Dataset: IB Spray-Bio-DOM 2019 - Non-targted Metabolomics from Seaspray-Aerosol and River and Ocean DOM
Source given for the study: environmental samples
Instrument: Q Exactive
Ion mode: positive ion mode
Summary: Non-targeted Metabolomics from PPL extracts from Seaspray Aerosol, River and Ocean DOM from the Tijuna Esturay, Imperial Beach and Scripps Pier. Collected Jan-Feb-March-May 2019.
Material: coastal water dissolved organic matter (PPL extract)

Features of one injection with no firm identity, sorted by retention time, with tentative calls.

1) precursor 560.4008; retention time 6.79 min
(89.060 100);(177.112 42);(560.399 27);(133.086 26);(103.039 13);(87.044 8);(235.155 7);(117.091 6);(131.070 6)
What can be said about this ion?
Ion C26H58NO11+, likely [M+NH4]+ of C26H54O11; structure open. Class: Organooxygen compounds. Estimated probability 0.78.
Fragment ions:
  560.399 = C26H58NO11+ (precursor)
  235.155 = C11H23O5+
  177.112 = C8H17O4+
  131.070 = C6H11O3+
  117.091 = C6H13O2+
  103.039 = C4H7O3+
  89.060 = C4H9O2+
  87.044 = C4H7O2+
Candidates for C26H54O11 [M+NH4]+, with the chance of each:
  0.12 CC(CO)OCC(C)OCC(C)OCC(C)OCC(C)OCC(C)OCCOCCOCCOCCO (in silico)
  0.04 CC(O)COC(C)COC(C)COC(C)COC(C)COC(C)COCCOCCOCCOCCO (in silico)
  0.84 something else

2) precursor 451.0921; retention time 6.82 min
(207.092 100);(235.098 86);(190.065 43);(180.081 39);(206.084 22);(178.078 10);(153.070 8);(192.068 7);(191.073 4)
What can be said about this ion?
Tentative formulas, best first: C18H19N4O8S+ 0.52. Top candidate: [M+H]+ of C18H18N4O8S.

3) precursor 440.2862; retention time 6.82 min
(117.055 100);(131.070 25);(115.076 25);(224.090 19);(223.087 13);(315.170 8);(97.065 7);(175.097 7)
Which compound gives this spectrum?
Ion C20H42NO9+, likely [M+NH4]+ of C20H38O9; structure open. Estimated probability 0.90.
Fragment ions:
  175.097 = C8H15O4+
  131.070 = C6H11O3+
  117.055 = C5H9O3+
  115.076 = C6H11O2+
  97.065 = C6H9O+

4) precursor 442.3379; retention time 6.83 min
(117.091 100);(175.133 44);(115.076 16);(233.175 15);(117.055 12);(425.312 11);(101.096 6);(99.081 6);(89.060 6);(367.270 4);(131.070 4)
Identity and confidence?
Tentatively PPG (7), CC(O)COC(C)COC(C)COC(C)COC(C)COC(C)COC(C)CO (C21H44O8, [M+NH4]+). Class: Organooxygen compounds. Estimated probability 0.66.
Fragment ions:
  425.312 = C21H45O8+ loss of NH3
  367.270 = C18H39O7+ loss of C3H9NO
  233.175 = C12H25O4+
  175.133 = C9H19O3+
  131.070 = C6H11O3+
  117.091 = C6H13O2+
  117.055 = C5H9O3+
  115.076 = C6H11O2+
  101.096 = C6H13O+
  99.081 = C6H11O+
  89.060 = C4H9O2+
Candidates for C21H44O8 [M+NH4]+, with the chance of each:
  0.66 PPG (7), CC(O)COC(C)COC(C)COC(C)COC(C)COC(C)COC(C)CO
  0.04 CC(O)COCC(C)OCC(C)OCC(C)OCC(C)OCC(C)OCC(C)O
  0.30 something else

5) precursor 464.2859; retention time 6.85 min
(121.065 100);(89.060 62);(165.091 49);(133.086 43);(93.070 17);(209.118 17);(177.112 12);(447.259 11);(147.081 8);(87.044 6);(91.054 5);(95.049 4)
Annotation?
Tentatively OCCOCCOCCOCCOCCOCCOCCOCCOc1ccccc1 (C22H38O9, [M+NH4]+). Class: Phenol ethers. Estimated probability 0.68.
Fragment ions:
  447.259 = C22H39O9+ loss of NH3
  209.118 = C12H17O3+
  177.112 = C8H17O4+
  165.091 = C10H13O2+
  147.081 = C10H11O+
  121.065 = C8H9O+
  95.049 = C6H7O+
  93.070 = C7H9+
  91.054 = C7H7+
  89.060 = C4H9O2+
  87.044 = C4H7O2+
Candidates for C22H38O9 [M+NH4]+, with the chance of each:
  0.68 OCCOCCOCCOCCOCCOCCOCCOCCOc1ccccc1
  0.32 something else

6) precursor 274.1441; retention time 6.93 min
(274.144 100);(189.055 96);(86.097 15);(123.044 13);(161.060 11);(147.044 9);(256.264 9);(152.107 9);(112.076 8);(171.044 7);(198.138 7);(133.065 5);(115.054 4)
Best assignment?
Tentatively O=C(C=CC=Cc1ccc(O)c(O)c1)N1CCCCC1 (C16H19NO3, [M+H]+). Estimated probability 0.64.
Fragment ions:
  274.144 = C16H20NO3+ (precursor)
  189.055 = C11H9O3+ loss of C5H11N
  171.044 = C11H7O2+
  161.060 = C10H9O2+
  152.107 = C9H14NO+
  147.044 = C9H7O2+
  133.065 = C9H9O+
  123.044 = C7H7O2+
  115.054 = C9H7+
  112.076 = C6H10NO+
  86.097 = C5H12N+
Candidates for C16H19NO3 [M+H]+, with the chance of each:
  0.64 O=C(C=CC=Cc1ccc(O)c(O)c1)N1CCCCC1
  0.36 something else

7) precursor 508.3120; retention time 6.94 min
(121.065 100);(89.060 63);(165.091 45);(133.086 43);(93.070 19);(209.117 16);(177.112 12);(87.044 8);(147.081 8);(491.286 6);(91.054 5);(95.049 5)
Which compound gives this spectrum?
[M+NH4]+ of C24H42O10, probably OCCOCCOCCOCCOCCOCCOCCOCCOCCOc1ccccc1. Class: Phenol ethers. Estimated probability 0.76.
Fragment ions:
  491.286 = C24H43O10+ loss of NH3
  209.117 = C12H17O3+ (piece *CCOCCOCCOc1ccccc1)
  177.112 = C8H17O4+ (piece *CCOCCOCCOCCO)
  165.091 = C10H13O2+ (piece *CCOCCOc1ccccc1)
  147.081 = C10H11O+
  121.065 = C8H9O+ (piece *CCOc1ccccc1)
  95.049 = C6H7O+ (piece *Oc1ccccc1)
  93.070 = C7H9+
  91.054 = C7H7+
  89.060 = C4H9O2+ (piece *CCOCCO)
  87.044 = C4H7O2+
Candidates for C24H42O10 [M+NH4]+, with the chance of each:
  0.76 OCCOCCOCCOCCOCCOCCOCCOCCOCCOc1ccccc1
  0.24 something else

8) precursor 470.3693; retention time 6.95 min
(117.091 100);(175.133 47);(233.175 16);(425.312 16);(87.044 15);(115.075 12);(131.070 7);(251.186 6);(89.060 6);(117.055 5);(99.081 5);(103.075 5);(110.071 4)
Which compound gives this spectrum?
Ion C23H52NO8+, likely [M+NH4]+ of C23H48O8; structure open. A better scan would help confirm this. Estimated probability 0.91.
Fragment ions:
  425.312 = C21H45O8+ loss of C2H7N
  251.186 = C12H27O5+
  233.175 = C12H25O4+
  175.133 = C9H19O3+
  131.070 = C6H11O3+
  117.091 = C6H13O2+
  117.055 = C5H9O3+
  115.075 = C6H11O2+
  103.075 = C5H11O2+
  99.081 = C6H11O+
  89.060 = C4H9O2+
  87.044 = C4H7O2+
Candidates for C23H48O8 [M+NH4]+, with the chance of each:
  0.21 CCOC(C)COC(C)COC(C)COC(C)COC(C)COC(C)COC(C)CO
  0.20 CCOCC(C)OCC(C)OCC(C)OCC(C)OCC(C)OCC(C)OCC(C)O
  0.59 something else

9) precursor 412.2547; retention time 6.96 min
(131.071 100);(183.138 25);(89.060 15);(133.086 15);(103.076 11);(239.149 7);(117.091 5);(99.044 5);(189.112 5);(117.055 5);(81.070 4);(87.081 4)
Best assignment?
Ion C18H38NO9+, likely [M+NH4]+ of C18H34O9; structure open. A better scan would help confirm this. Estimated probability 0.72.
Fragment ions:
  239.149 = C10H23O6+
  189.112 = C9H17O4+
  183.138 = C11H19O2+
  131.071 = C6H11O3+
  117.091 = C6H13O2+
  117.055 = C5H9O3+
  103.076 = C5H11O2+
  99.044 = C5H7O2+
  89.060 = C4H9O2+
  87.081 = C5H11O+
  81.070 = C6H9+
Candidates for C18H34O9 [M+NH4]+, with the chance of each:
  0.09 C=CCOCCOCCOCCOCCOCCOCCOCC(=O)OC
  0.03 C=CCOCCOCCOCCOCCOCCOCCOCCC(=O)O
  0.88 something else

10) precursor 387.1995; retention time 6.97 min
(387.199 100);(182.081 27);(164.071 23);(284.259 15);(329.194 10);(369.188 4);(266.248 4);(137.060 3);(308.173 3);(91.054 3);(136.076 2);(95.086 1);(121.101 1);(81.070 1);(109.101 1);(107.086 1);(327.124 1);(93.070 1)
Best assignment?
The ion is C17H32NaO8+. Another ion of the same compound would help confirm this.

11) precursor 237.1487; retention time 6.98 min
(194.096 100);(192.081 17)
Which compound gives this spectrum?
The ion is C14H21O3+. A better scan would help confirm this. Some main peaks are unassigned, so the spectrum may be mixed.

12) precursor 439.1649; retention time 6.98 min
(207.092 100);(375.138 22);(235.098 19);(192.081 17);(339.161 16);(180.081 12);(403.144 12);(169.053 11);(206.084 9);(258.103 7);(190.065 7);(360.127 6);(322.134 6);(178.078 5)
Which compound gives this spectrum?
Ion C22H24ClN6O2+, likely [M+H]+ of C22H23ClN6O2; structure open. Class: Azoles. Estimated probability 0.99.
Fragment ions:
  403.144 = C22H20ClN6+ loss of 2 H2O
  339.161 = C22H19N4+
  258.103 = C17H12N3+
  235.098 = C14H11N4+
  207.092 = C14H11N2+
  192.081 = C14H10N+
  190.065 = C14H8N+
  180.081 = C13H10N+
  169.053 = C8H10ClN2+
Candidates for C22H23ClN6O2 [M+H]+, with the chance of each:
  0.16 CCCC(O)c1nc(Cl)c(CO)n1Cc1ccc(-c2ccccc2-c2nn[nH]n2)cc1
  0.14 CC(O)CCc1nc(Cl)c(CO)n1Cc1ccc(-c2ccccc2-c2nn[nH]n2)cc1
  0.70 something else

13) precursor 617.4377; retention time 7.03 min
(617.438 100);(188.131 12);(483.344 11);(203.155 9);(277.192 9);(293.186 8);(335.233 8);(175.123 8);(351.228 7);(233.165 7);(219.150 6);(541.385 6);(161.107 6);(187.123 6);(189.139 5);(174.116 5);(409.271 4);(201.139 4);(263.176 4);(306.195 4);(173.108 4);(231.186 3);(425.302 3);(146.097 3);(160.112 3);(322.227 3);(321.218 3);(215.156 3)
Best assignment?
Low-mass fragments fit 173.108 C11H13N2+, 161.107 C10H13N2+, 160.112 C11H14N+, 146.097 C10H12N+.

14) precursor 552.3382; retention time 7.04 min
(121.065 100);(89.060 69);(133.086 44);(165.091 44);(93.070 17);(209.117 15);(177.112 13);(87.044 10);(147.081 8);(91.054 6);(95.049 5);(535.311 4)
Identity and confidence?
[M+NH4]+ of C26H46O11, probably OCCOCCOCCOCCOCCOCCOCCOCCOCCOCCOc1ccccc1. Class: Phenol ethers. Estimated probability 0.74.
Fragment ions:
  535.311 = C26H47O11+ loss of NH3
  209.117 = C12H17O3+ (piece *CCOCCOCCOc1ccccc1)
  177.112 = C8H17O4+ (piece *CCOCCOCCOCCO)
  165.091 = C10H13O2+ (piece *CCOCCOc1ccccc1)
  147.081 = C10H11O+
  121.065 = C8H9O+ (piece *CCOc1ccccc1)
  95.049 = C6H7O+ (piece *Oc1ccccc1)
  93.070 = C7H9+
  91.054 = C7H7+
  89.060 = C4H9O2+ (piece *CCOCCO)
  87.044 = C4H7O2+
Candidates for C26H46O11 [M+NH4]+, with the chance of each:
  0.74 OCCOCCOCCOCCOCCOCCOCCOCCOCCOCCOc1ccccc1
  0.26 something else

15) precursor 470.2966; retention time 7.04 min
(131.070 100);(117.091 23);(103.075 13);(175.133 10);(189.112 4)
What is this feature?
Ion C21H44NO10+, likely [M+NH4]+ of C21H40O10; structure open. Estimated probability 0.71.
Fragment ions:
  189.112 = C9H17O4+
  175.133 = C9H19O3+
  131.070 = C6H11O3+
  117.091 = C6H13O2+
  103.075 = C5H11O2+
